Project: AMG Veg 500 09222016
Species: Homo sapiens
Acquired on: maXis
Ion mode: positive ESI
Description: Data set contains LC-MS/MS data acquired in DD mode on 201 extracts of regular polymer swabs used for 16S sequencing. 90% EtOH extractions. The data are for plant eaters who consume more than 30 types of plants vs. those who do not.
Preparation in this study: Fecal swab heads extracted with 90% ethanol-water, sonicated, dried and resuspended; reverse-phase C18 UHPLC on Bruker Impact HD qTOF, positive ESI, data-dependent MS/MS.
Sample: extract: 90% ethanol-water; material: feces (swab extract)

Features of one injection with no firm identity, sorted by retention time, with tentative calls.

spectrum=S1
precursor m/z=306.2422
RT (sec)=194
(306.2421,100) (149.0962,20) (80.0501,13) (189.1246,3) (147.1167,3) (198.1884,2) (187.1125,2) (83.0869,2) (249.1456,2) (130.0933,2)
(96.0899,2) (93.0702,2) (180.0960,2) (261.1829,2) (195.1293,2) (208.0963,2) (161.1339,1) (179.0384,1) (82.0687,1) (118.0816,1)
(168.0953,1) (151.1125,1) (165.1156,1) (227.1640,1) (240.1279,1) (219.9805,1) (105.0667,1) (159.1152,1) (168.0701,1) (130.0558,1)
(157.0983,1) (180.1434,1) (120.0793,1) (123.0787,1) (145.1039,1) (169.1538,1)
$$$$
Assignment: Best ion formula, uncertain: C19H32NO2+. (p = 0.57).
Annotated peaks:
- m/z 80.0501 C5H6N+
- m/z 93.0702 C7H9+
- m/z 147.1167 C11H15+
- m/z 149.0962 C10H13O+
- m/z 151.1125 C10H15O+
- m/z 306.2421 C19H32NO2+ precursor

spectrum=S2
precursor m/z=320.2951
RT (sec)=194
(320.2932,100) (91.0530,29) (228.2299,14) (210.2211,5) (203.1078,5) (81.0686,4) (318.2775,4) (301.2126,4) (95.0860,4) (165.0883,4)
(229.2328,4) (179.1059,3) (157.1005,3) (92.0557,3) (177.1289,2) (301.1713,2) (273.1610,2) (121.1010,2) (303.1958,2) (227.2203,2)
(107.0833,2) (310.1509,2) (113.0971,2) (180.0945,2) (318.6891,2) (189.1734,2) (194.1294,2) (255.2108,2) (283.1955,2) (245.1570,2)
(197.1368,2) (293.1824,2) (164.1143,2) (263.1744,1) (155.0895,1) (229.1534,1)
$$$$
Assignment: Best ion formula, uncertain: C21H38NO+.

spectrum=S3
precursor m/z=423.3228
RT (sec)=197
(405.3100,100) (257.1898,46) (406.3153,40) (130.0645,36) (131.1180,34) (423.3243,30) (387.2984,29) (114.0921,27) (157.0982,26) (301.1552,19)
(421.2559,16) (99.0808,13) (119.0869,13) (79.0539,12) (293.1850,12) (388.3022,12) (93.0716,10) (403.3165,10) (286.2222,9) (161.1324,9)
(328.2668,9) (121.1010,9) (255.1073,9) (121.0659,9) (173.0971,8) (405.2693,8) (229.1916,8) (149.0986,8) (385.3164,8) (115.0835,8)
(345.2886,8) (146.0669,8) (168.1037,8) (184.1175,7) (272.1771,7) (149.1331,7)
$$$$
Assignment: Best ion formula, uncertain: C24H43N2O4+. (p = 0.79).
Annotated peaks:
- m/z 79.0539 C6H7+
- m/z 99.0808 C6H11O+
- m/z 114.0921 C6H12NO+
- m/z 121.1010 C9H13+
- m/z 130.0645 C9H8N+
- m/z 131.1180 C6H15N2O+
- m/z 149.1331 C11H17+
- m/z 161.1324 C12H17+
- m/z 229.1916 C12H25N2O2+
- m/z 293.1850 C16H25N2O3+
- m/z 345.2886 C22H37N2O+
- m/z 405.3100 C24H41N2O3+
- m/z 423.3243 C24H43N2O4+ precursor

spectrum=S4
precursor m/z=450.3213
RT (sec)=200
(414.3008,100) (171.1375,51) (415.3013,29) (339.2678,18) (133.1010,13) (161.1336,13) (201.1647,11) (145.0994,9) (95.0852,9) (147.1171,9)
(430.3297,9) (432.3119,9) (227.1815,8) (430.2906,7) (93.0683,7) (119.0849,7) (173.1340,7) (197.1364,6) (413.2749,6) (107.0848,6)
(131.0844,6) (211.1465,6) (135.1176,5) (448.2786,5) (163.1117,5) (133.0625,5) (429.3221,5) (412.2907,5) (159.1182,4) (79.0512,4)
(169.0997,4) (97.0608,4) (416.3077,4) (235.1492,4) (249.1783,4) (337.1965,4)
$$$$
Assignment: Tentatively glycodeoxycholic acid, CC(CCC(=O)NCC(=O)O)C1CCC2C3CCC4CC(O)CCC4(C)C3CC(O)C12C or a related isomer (C26H43NO5, [M+H]+). Class: Steroids and steroid derivatives. (p = 0.56).
Annotated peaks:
- m/z 95.0852 C7H11+
- m/z 107.0848 C8H11+
- m/z 119.0849 C9H11+
- m/z 133.1010 C10H13+
- m/z 135.1176 C10H15+
- m/z 147.1171 C11H15+
- m/z 163.1117 C11H15O+
- m/z 171.1375 C10H19O2+
- m/z 339.2678 C24H35O+
- m/z 414.3008 C26H40NO3+
- m/z 432.3119 C26H42NO4+
Ranked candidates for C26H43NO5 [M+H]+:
- glycodeoxycholic acid, CC(CCC(=O)NCC(=O)O)C1CCC2C3CCC4CC(O)CCC4(C)C3CC(O)C12C, p=36%
- CC(CCC(=O)O)C1CCC2C3C(O)CC4CC(O)CC(C(=O)CN)C4(C)C3CCC12C, p=4%
- CC(CCC(=O)CC[N+](=O)[O-])C1CCC2C3C(O)CC4CC(O)CCC4(C)C3CCC12C, p=3%
- not listed, p=57%

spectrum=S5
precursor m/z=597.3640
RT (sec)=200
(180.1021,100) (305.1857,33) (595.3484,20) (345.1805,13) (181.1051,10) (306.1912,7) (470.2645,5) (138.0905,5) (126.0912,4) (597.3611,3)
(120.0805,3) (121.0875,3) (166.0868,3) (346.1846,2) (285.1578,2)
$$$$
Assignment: [M+H]+ of C33H48N4O6, probably Stercobilinogen, CCC1C(=O)NC(Cc2[nH]c(Cc3[nH]c(CC4NC(=O)C(C)C4CC)c(C)c3CCC(=O)O)c(CCC(=O)O)c2C)C1C. Class: Tetrapyrroles and derivatives. (p = 0.73).
Annotated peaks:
- m/z 126.0912 C7H12NO+
- m/z 138.0905 C8H12NO+
- m/z 180.1021 C10H14NO2+
- m/z 305.1857 C17H25N2O3+
- m/z 345.1805 C19H25N2O4+
- m/z 470.2645 C26H36N3O5+
- m/z 597.3611 C33H49N4O6+ precursor
Ranked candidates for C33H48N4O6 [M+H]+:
- Stercobilinogen, CCC1C(=O)NC(Cc2[nH]c(Cc3[nH]c(CC4NC(=O)C(C)C4CC)c(C)c3CCC(=O)O)c(CCC(=O)O)c2C)C1C, p=73%
- not listed, p=27%

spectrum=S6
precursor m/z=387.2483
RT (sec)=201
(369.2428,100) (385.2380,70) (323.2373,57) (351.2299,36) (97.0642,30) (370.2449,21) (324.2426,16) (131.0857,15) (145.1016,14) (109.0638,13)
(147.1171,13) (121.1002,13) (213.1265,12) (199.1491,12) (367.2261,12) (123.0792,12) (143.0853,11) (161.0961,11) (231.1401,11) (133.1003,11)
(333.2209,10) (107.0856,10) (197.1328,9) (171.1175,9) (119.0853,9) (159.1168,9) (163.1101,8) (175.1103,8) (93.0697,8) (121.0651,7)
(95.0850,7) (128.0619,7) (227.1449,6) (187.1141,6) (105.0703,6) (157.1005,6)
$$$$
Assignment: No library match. No formula scored well. Low-mass fragments fit 171.1175 C13H15+, 159.1168 C12H15+, 157.1005 C12H13+, 147.1171 C11H15+, 145.1016 C11H13+, 143.0853 C11H11+, 133.1003 C10H13+, 131.0857 C10H11+, 121.0651 C8H9O+, 119.0853 C9H11+, 107.0856 C8H11+, 105.0703 C8H9+, 95.0850 C7H11+, 93.0697 C7H9+.

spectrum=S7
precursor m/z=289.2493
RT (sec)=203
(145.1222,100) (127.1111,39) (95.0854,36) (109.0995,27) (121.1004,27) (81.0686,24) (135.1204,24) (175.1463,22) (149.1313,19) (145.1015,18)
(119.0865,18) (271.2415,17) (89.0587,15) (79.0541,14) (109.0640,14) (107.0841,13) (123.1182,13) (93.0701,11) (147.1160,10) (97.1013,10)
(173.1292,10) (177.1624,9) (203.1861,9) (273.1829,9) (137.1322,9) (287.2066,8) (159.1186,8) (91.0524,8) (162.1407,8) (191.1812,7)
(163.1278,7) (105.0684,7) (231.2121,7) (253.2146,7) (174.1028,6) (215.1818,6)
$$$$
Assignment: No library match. No formula scored well. Low-mass fragments fit 145.1222 C8H17O2+, 137.1322 C10H17+, 97.1013 C7H13+, 95.0854 C7H11+, 79.0541 C6H7+.

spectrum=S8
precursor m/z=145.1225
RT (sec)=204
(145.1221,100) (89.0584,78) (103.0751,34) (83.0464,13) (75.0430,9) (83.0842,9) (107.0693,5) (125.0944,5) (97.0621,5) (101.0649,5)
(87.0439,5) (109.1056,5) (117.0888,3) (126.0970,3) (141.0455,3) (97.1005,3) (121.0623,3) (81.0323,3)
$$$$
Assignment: Best ion formula, uncertain: C8H17O2+. This spectrum alone may not be enough to confirm it.

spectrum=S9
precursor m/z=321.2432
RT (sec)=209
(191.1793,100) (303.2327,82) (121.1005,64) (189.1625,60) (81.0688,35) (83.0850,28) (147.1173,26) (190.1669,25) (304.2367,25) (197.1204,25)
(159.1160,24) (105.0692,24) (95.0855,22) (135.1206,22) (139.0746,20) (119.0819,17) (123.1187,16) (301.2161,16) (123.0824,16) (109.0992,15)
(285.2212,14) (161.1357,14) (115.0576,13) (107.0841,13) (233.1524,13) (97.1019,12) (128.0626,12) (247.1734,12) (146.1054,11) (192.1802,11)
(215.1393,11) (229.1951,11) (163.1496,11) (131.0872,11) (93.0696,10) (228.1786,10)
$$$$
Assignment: Likely formula C20H32O3 ([M+H]+, ion C20H33O3+). (p = 0.80).
Annotated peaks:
- m/z 83.0850 C6H11+
- m/z 93.0696 C7H9+
- m/z 95.0855 C7H11+
- m/z 97.1019 C7H13+
- m/z 105.0692 C8H9+
- m/z 121.1005 C9H13+
- m/z 128.0626 C10H8+•
- m/z 139.0746 C8H11O2+
- m/z 147.1173 C11H15+
- m/z 159.1160 C12H15+
- m/z 191.1793 C14H23+
- m/z 229.1951 C17H25+
- m/z 233.1524 C15H21O2+
- m/z 285.2212 C20H29O+
- m/z 303.2327 C20H31O2+

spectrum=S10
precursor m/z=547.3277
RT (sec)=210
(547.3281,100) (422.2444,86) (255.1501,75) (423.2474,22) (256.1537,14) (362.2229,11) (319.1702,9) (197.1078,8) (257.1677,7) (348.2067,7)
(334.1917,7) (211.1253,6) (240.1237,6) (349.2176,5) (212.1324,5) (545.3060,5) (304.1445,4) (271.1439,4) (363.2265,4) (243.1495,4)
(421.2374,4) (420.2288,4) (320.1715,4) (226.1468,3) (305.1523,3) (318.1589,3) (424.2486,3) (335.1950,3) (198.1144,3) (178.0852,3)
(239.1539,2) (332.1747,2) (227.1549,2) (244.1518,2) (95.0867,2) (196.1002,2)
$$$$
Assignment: Likely formula C32H42N4O4 ([M+H]+, ion C32H43N4O4+). Class: Tetrapyrroles and derivatives. (p = 0.76).
Annotated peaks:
- m/z 197.1078 C13H13N2+
- m/z 240.1237 C12H18NO4+
- m/z 243.1495 C15H19N2O+
- m/z 255.1501 C16H19N2O+
- m/z 271.1439 C16H19N2O2+
- m/z 304.1445 C19H18N3O+
- m/z 319.1702 C22H23O2+
- m/z 334.1917 C21H24N3O+
- m/z 348.2067 C22H26N3O+
- m/z 362.2229 C23H28N3O+
- m/z 420.2288 C25H30N3O3+
- m/z 421.2374 C27H33O4+
- m/z 422.2444 C25H32N3O3+
- m/z 547.3281 C32H43N4O4+ precursor

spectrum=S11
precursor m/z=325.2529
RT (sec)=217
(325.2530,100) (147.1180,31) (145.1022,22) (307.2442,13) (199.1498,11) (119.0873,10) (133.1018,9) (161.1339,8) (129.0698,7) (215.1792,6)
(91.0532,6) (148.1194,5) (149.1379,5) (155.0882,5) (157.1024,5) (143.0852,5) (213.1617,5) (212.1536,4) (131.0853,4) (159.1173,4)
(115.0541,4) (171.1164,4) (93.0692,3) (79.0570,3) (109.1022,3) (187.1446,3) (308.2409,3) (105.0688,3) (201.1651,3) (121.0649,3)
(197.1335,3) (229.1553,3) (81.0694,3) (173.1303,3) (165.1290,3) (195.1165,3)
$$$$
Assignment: Best ion formula, uncertain: C23H33O+. May be an in-source fragment.

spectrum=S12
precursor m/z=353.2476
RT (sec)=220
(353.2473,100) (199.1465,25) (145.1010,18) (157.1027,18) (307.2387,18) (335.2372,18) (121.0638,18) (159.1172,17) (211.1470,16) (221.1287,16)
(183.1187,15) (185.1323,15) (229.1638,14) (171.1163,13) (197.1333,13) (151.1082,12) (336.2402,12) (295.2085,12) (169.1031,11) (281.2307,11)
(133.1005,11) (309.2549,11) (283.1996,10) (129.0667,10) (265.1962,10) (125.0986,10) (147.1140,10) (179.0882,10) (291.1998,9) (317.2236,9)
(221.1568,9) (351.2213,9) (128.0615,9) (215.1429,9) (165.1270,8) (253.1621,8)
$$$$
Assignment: Ion formula C24H33O2+; adduct and structure open.

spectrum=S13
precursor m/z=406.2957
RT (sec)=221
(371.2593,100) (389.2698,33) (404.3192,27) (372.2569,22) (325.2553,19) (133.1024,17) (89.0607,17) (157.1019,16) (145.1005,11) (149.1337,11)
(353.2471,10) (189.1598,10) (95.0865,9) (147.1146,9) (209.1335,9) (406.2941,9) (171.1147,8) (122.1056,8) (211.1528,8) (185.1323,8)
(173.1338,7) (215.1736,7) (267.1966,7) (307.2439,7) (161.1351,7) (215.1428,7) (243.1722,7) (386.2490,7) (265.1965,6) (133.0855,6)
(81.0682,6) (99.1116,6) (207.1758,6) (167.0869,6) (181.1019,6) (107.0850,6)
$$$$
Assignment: Likely formula C24H36O4 ([M+NH4]+, ion C24H40NO4+). (p = 0.84).
Annotated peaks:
- m/z 107.0850 C8H11+
- m/z 145.1005 C11H13+
- m/z 157.1019 C12H13+
- m/z 181.1019 C14H13+
- m/z 185.1323 C14H17+
- m/z 215.1428 C15H19O+
- m/z 353.2471 C24H33O2+
- m/z 371.2593 C24H35O3+
- m/z 389.2698 C24H37O4+
- m/z 406.2941 C24H40NO4+ precursor
Ranked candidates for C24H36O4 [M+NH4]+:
- 3,12-Diketocholanic acid, CC(CCC(=O)O)C1CCC2C3CCC4CC(=O)CCC4(C)C3CC(=O)C12C, p=25%
- 3,7-Diketocholanic acid, CC(CCC(=O)O)C1CCC2C3C(=O)CC4CC(=O)CCC4(C)C3CCC12C, p=11%
- 3,6-Diketocholanic acid, CC(CCC(=O)O)C1CCC2C3CC(=O)C4CC(=O)CCC4(C)C3CCC12C, p=6%
- CC(CCC(=O)O)C1CCC2C3CCC4CCCC(=O)C4(C)C3CC(=O)C12C, p=4%
- not listed, p=54%

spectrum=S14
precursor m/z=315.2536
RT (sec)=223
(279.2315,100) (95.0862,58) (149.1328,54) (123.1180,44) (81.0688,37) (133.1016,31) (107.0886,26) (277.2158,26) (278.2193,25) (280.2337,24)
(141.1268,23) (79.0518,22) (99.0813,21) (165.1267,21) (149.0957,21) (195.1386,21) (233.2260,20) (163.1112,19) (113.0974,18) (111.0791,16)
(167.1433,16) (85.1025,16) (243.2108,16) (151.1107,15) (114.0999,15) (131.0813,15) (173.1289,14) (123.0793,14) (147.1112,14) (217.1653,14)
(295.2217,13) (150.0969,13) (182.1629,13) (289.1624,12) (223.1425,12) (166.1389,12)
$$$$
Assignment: Likely formula C18H34O4 ([M+H]+, ion C18H35O4+).

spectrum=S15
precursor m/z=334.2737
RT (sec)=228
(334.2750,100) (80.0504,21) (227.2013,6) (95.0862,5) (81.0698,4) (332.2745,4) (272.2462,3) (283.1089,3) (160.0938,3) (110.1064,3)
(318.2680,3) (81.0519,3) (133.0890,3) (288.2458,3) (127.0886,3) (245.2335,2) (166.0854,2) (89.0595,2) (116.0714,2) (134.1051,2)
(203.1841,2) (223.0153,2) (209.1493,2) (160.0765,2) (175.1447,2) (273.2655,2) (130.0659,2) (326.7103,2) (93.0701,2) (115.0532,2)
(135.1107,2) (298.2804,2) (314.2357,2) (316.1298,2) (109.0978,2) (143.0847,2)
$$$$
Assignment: Best ion formula, uncertain: C21H36NO2+. (p = 0.84).
Annotated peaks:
- m/z 80.0504 C5H6N+
- m/z 81.0698 C6H9+
- m/z 93.0701 C7H9+
- m/z 95.0862 C7H11+
- m/z 115.0532 C9H7+
- m/z 116.0714 C5H10NO2+
- m/z 130.0659 C9H8N+
- m/z 133.0890 C9H11N+•
- m/z 143.0847 C11H11+
- m/z 160.0765 C10H10NO+
- m/z 166.0854 C9H12NO2+
- m/z 227.2013 C14H27O2+
- m/z 288.2458 C20H32O+•
- m/z 334.2750 C21H36NO2+ precursor

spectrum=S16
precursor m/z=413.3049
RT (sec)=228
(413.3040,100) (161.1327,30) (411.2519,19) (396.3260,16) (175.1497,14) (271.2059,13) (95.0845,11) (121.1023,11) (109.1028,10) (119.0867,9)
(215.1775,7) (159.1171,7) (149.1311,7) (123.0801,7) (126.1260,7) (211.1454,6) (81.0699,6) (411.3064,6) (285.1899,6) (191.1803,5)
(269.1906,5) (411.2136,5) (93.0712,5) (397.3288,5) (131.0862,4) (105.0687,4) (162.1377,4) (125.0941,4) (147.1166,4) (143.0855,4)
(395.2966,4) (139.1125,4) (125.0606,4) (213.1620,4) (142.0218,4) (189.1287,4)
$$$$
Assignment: Ion formula C27H41O3+; adduct and structure open.
